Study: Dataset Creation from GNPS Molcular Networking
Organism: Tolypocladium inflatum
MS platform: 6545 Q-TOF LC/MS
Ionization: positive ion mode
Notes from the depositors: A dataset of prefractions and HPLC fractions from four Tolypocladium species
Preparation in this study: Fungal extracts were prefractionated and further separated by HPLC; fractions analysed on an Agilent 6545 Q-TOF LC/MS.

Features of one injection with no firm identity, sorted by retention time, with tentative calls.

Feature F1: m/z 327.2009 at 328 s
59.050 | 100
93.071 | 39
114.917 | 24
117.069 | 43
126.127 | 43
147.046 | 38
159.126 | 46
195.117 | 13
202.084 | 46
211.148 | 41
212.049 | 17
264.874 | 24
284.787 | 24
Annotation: Small ions: 126.127 C8H16N+, 117.069 C9H9+.

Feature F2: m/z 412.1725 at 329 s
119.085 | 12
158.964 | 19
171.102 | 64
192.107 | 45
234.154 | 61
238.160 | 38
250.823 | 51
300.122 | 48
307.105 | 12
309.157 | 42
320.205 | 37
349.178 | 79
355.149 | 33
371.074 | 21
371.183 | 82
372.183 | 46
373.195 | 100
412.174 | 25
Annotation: Small ions: 171.102 C9H15O3+, 119.085 C9H11+.

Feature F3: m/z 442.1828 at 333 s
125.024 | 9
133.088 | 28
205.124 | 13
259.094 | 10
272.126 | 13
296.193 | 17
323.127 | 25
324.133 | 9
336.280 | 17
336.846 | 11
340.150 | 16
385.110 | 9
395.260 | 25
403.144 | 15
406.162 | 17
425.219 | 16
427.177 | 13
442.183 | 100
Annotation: Precursor loses 2 H2O to 406.162. Small ions: 125.024 C6H5O3+.

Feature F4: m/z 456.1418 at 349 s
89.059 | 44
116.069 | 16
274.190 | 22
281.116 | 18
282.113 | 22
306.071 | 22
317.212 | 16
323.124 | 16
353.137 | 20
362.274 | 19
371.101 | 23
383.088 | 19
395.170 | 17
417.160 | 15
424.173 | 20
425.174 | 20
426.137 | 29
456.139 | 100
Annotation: Small ions: 89.059 C4H9O2+. Possible markers: 89.059 (polyethylene glycol unit).

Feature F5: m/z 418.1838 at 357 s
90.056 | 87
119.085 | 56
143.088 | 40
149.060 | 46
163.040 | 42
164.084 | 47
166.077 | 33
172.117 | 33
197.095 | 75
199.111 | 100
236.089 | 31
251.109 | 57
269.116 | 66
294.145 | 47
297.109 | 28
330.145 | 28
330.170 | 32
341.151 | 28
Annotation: Not annotated.

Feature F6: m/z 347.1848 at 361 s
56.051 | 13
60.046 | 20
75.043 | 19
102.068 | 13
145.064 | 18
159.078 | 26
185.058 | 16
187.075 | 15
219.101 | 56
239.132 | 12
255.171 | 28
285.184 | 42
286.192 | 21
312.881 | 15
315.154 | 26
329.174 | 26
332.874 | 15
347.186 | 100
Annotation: Composition C20H27O5+; not identified further. This scan alone may not settle the call.

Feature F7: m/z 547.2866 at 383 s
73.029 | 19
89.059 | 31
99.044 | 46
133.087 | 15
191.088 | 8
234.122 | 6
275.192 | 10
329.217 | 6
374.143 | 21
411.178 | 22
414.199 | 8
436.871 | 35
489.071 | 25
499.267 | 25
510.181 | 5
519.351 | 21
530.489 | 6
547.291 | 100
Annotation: Small ions: 99.044 C5H7O2+, 73.029 C3H5O2+.

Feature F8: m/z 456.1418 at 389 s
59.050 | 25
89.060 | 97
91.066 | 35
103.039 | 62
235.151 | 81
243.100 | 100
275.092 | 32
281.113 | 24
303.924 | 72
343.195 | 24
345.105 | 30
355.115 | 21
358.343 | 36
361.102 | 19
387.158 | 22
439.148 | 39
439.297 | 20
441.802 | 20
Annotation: Small ions: 103.039 C4H7O3+, 89.060 C4H9O2+, 59.050 C3H7O+. Possible markers: 89.060 (polyethylene glycol unit).

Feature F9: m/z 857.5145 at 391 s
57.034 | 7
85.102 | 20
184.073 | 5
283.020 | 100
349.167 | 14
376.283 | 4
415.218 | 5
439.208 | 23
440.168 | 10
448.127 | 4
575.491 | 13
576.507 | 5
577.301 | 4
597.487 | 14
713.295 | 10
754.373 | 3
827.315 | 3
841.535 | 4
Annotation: Tentative composition C43H79NaO13P+.
Fragment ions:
  57.034 C3H5O+
  85.102 C6H13+
  283.020 C6H13NaO9P+

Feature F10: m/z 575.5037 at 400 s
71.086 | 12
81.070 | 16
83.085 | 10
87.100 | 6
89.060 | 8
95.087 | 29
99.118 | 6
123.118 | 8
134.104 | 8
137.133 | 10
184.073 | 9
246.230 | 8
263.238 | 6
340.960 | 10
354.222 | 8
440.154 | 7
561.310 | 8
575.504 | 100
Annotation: Small ions: 137.133 C10H17+, 89.060 C4H9O2+, 83.085 C6H11+, 81.070 C6H9+. Possible markers: 89.060 (polyethylene glycol unit).

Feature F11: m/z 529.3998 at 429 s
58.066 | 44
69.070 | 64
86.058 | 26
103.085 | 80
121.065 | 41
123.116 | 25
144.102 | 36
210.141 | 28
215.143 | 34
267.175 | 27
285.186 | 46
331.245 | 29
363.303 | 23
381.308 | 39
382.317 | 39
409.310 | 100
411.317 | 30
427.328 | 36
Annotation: Tentative composition C32H53N2O4+.
Fragment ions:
  58.066 C3H8N+
  69.070 C5H9+
  121.065 C8H9O+
  123.116 C9H15+
  144.102 C7H14NO2+
  210.141 C16H18+•
  215.143 C15H19O+
  267.175 C19H23O+
  285.186 C19H25O2+
  409.310 C28H41O2+

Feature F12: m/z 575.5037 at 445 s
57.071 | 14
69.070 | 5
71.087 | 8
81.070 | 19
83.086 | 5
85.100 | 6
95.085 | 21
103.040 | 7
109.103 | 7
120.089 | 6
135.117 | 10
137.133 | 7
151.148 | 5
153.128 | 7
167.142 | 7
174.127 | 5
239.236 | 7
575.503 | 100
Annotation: Composition C37H67O4+; not identified further.

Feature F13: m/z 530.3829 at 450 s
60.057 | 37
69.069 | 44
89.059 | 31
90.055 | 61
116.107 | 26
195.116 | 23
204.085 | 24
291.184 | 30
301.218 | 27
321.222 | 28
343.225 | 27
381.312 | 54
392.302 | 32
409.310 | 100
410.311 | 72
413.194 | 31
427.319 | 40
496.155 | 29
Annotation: Small ions: 116.107 C6H14NO+, 90.055 C3H8NO2+, 89.059 C4H9O2+. Possible markers: 89.059 (polyethylene glycol unit).

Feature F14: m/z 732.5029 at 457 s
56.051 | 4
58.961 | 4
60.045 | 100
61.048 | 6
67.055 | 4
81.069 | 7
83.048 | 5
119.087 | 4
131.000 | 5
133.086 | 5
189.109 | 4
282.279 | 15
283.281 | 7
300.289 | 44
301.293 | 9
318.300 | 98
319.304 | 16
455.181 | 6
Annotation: Small ions: 81.069 C6H9+, 60.045 C2H6NO+.

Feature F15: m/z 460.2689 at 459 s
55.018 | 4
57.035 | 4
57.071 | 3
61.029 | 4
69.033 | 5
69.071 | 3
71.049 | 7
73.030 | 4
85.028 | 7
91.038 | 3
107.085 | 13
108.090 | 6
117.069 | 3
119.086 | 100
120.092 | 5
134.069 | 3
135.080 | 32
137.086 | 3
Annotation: Small ions: 135.080 C9H11O+, 119.086 C9H11+, 107.085 C8H11+, 71.049 C4H7O+.

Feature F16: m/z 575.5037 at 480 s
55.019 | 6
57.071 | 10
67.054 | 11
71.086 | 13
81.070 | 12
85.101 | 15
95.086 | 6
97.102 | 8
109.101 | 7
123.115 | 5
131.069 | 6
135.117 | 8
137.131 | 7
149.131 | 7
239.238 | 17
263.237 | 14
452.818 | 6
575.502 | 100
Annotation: Composition C37H67O4+; not identified further.
Fragment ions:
  55.019 C3H3O+
  67.054 C5H7+
  71.086 C5H11+
  81.070 C6H9+
  85.101 C6H13+
  95.086 C7H11+
  97.102 C7H13+
  109.101 C8H13+
  135.117 C10H15+
  263.237 C18H31O+
  575.502 precursor

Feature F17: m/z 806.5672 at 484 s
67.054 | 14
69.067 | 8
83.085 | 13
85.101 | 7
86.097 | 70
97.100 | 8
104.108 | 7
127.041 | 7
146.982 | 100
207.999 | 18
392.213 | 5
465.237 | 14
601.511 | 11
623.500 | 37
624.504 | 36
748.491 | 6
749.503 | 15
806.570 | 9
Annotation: Likely the lipid PC 36:3 (C44H82NO8P, [M+Na]+).
Fragment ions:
  67.054 C5H7+
  83.085 C6H11+
  85.101 C6H13+
  86.097 C5H12N+
  104.108 C5H14NO+
  146.982 C2H5NaO4P+
  465.237 C23H39NaO6P+
  748.491 C40H72NNaO8P+
  806.570 precursor

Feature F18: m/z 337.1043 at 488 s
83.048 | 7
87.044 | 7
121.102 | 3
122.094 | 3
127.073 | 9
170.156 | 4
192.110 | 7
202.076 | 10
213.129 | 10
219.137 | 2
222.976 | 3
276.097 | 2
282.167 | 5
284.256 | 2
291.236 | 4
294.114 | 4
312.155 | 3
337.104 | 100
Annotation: Small ions: 121.102 C9H13+, 87.044 C4H7O2+.

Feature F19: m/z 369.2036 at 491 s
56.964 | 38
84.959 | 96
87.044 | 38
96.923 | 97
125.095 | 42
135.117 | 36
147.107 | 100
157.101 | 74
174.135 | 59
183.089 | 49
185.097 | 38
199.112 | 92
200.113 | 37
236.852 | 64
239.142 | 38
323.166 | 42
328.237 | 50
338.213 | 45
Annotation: Tentative composition C21H30NaO4+. Much of the strong signal is not assigned to this ion.

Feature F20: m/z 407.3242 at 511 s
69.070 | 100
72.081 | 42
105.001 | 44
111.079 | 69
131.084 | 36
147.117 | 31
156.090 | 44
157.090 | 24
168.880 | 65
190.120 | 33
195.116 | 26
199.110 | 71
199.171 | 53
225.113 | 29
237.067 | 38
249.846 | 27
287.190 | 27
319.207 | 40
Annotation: Small ions: 147.117 C11H15+, 69.070 C5H9+.

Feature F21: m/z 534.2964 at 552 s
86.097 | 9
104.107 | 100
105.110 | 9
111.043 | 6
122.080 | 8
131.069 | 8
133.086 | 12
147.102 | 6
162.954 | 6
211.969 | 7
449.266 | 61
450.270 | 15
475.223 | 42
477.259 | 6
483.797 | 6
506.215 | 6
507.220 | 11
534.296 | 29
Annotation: Likely the lipid LPC 16:0 (C24H50NO7P, [M+K]+).
Fragment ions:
  86.097 C5H12N+
  104.107 C5H14NO+
  147.102 C7H15O3+
  475.223 C21H41KO7P+
  534.296 precursor

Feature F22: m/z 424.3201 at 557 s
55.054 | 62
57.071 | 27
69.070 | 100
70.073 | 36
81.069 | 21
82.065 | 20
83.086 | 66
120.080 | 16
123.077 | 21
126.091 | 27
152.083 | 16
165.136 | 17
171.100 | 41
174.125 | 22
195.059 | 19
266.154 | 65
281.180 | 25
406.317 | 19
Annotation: Small ions: 120.080 C8H10N+, 82.065 C5H8N+, 69.070 C5H9+, 55.054 C4H7+. Possible markers: 120.080 (phenylalanine immonium).

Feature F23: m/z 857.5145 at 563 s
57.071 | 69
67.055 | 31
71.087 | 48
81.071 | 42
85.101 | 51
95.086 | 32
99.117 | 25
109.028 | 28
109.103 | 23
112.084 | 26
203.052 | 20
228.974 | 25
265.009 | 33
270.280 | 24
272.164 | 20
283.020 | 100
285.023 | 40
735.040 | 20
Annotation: Tentative composition C43H79NaO13P+.

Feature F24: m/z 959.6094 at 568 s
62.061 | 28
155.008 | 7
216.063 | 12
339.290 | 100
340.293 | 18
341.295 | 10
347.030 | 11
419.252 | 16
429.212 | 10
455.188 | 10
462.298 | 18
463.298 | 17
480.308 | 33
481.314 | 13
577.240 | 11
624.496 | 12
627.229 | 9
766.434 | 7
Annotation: A weak lead: LPE 18:1, C23H46NO7P, [2M+H]+. Another ion of the same compound would help confirm this.
Fragment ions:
  62.061 C2H8NO+
  216.063 C5H15NO6P+
  339.290 C21H39O3+
  419.252 C16H40N2O8P+
  462.298 C23H45NO6P+
  463.298 C27H44O4P+
  480.308 C23H47NO7P+
  624.496 C33H71NO7P+

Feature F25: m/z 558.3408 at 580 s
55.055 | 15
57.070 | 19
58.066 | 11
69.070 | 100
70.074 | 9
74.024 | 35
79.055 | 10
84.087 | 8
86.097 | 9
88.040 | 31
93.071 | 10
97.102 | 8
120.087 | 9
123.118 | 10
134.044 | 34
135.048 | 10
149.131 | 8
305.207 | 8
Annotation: Small ions: 88.040 C3H6NO2+, 79.055 C6H7+, 74.024 C2H4NO2+, 57.070 C4H9+, 55.055 C4H7+.
